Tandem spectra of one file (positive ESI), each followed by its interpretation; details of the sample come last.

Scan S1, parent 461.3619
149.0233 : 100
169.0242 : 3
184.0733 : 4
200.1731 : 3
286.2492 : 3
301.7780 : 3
Best ion formula, uncertain: C29H49O4+. Observed at 2995 s.
Structure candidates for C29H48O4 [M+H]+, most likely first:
1-O-decyl 2-O-undecyl benzene-1,2-dicarboxylate, CCCCCCCCCCCOC(=O)c1ccccc1C(=O)OCCCCCCCCCC: 24%
1-O-decyl 2-O-(9-methyldecyl) benzene-1,2-dicarboxylate, CCCCCCCCCCOC(=O)c1ccccc1C(=O)OCCCCCCCCC(C)C: 9%
2-O-(8-methylnonyl) 1-O-undecyl benzene-1,2-dicarboxylate, CCCCCCCCCCCOC(=O)c1ccccc1C(=O)OCCCCCCCC(C)C: 6%
CCCCCCCCCCCCCCOC(=O)c1ccccc1C(=O)OC(C)CCC(C)C: 4%
not listed: 57%
Assigned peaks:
149.0233 C8H5O3+

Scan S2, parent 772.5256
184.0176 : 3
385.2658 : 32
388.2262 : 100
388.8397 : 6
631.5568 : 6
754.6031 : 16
Tentatively the lipid PE 40:7 (C45H76NO8P, [M+H-H2O]+). This scan alone may not settle the call. Observed at 3051 s.

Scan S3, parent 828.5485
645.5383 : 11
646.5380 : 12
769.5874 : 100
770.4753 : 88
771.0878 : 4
The ion is C46H80NNaO8P+. This scan alone may not settle the call. Observed at 3058 s.
Assigned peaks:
770.4753 C42H70NNaO8P+ (loss of C4H10)
645.5383 C41H74O3P+

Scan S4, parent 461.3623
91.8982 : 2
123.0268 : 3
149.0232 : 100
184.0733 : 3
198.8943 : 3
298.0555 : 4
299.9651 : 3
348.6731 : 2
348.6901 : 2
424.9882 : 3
Best ion formula, uncertain: C29H49O4+. Observed at 3067 s.
Structure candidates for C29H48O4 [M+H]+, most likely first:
1-O-decyl 2-O-undecyl benzene-1,2-dicarboxylate, CCCCCCCCCCCOC(=O)c1ccccc1C(=O)OCCCCCCCCCC: 16%
1-O-decyl 2-O-(9-methyldecyl) benzene-1,2-dicarboxylate, CCCCCCCCCCOC(=O)c1ccccc1C(=O)OCCCCCCCCC(C)C: 6%
1-O-hexadecyl 2-O-(3-methylbutyl) benzene-1,2-dicarboxylate, CCCCCCCCCCCCCCCCOC(=O)c1ccccc1C(=O)OCCC(C)C: 4%
CCCCCCCCCCCCCCOC(=O)c1ccccc1C(=O)OC(C)CCC(C)C: 4%
2-O-(8-methylnonyl) 1-O-undecyl benzene-1,2-dicarboxylate, CCCCCCCCCCCOC(=O)c1ccccc1C(=O)OCCCCCCCC(C)C: 4%
not listed: 66%
Assigned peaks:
149.0232 C8H5O3+

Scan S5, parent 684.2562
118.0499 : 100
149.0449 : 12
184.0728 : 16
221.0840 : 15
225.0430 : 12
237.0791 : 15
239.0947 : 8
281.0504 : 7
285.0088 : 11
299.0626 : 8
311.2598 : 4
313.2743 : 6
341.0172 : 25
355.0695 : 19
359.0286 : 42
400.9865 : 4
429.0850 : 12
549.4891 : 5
Reads as siloxane background ion. Observed at 3081 s.

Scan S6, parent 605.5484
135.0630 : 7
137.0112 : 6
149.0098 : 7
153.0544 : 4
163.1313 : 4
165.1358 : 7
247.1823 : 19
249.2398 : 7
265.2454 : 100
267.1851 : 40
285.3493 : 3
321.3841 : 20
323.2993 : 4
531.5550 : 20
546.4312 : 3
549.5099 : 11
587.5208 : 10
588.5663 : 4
The ion is C39H73O4+. This scan alone may not settle the call. Observed at 3094 s.

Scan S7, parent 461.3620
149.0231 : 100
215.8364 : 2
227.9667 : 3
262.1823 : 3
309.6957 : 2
Best ion formula, uncertain: C29H49O4+. Observed at 3161 s.
Structure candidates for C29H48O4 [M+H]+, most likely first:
1-O-decyl 2-O-undecyl benzene-1,2-dicarboxylate, CCCCCCCCCCCOC(=O)c1ccccc1C(=O)OCCCCCCCCCC: 21%
1-O-decyl 2-O-(9-methyldecyl) benzene-1,2-dicarboxylate, CCCCCCCCCCOC(=O)c1ccccc1C(=O)OCCCCCCCCC(C)C: 6%
1-O-hexadecyl 2-O-(3-methylbutyl) benzene-1,2-dicarboxylate, CCCCCCCCCCCCCCCCOC(=O)c1ccccc1C(=O)OCCC(C)C: 5%
2-O-hexan-3-yl 1-O-pentadecyl benzene-1,2-dicarboxylate, CCCCCCCCCCCCCCCOC(=O)c1ccccc1C(=O)OC(CC)CCC: 4%
2-O-(8-methylnonyl) 1-O-undecyl benzene-1,2-dicarboxylate, CCCCCCCCCCCOC(=O)c1ccccc1C(=O)OCCCCCCCC(C)C: 4%
not listed: 60%
Assigned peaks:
149.0231 C8H5O3+

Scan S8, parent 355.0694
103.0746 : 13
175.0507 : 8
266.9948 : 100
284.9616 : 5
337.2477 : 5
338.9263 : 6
Reads as siloxane background ion. This scan alone may not settle the call. Observed at 3180 s.

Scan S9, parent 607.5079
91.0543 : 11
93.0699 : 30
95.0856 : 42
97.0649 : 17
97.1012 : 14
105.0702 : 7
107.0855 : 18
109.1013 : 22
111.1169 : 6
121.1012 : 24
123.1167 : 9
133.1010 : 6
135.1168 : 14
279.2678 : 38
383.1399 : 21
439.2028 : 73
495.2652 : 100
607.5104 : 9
Small ions: 135.1168 C10H15+, 133.1010 C10H13+, 123.1167 C9H15+, 121.1012 C9H13+, 111.1169 C8H15+, 109.1013 C8H13+, 107.0855 C8H11+, 105.0702 C8H9+, 97.1012 C7H13+, 97.0649 C6H9O+, 95.0856 C7H11+, 93.0699 C7H9+, 91.0543 C7H7+. Observed at 3203 s.

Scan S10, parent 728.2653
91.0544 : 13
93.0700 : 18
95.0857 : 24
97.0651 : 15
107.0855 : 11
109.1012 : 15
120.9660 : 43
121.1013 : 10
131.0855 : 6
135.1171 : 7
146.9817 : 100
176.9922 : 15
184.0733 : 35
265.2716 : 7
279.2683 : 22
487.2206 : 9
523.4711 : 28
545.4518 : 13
Small ions: 135.1171 C10H15+, 131.0855 C10H11+, 121.1013 C9H13+, 109.1012 C8H13+, 107.0855 C8H11+, 97.0651 C6H9O+, 95.0857 C7H11+, 93.0700 C7H9+, 91.0544 C7H7+. Observed at 3213 s.

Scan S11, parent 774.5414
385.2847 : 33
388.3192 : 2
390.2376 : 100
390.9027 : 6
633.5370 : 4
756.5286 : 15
The ion is C45H77NO7P+. This scan alone may not settle the call. Observed at 3217 s.

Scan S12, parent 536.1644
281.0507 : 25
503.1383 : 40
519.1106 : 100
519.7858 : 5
Reads as siloxane background ion. This scan alone may not settle the call. Observed at 3220 s.

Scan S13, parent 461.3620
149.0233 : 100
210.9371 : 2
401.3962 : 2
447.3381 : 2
Best ion formula, uncertain: C29H49O4+. Observed at 3220 s.
Assigned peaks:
149.0233 C8H5O3+

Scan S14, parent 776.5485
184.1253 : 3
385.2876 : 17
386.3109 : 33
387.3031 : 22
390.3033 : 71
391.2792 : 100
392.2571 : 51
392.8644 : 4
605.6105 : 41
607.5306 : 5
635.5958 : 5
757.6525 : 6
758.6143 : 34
Best ion formula, uncertain: C45H77NO7P+. What was isolated is the M+2 isotope of that ion. Observed at 3223 s.

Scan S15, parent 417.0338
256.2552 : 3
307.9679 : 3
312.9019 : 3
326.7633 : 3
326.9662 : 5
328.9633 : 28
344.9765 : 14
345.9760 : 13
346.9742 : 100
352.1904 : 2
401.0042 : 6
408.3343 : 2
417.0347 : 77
Reads as inorganic or metal-containing ion. Observed at 3231 s.

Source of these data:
Source: Mus musculus
Instrument: LTQ Orbitrap Velos Pro
Method: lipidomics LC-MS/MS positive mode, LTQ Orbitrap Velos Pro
Material: lung
Time: 1 days
Title: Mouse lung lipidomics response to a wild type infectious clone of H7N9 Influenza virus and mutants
Keywords: omics, lipidomics, H7N9
Repository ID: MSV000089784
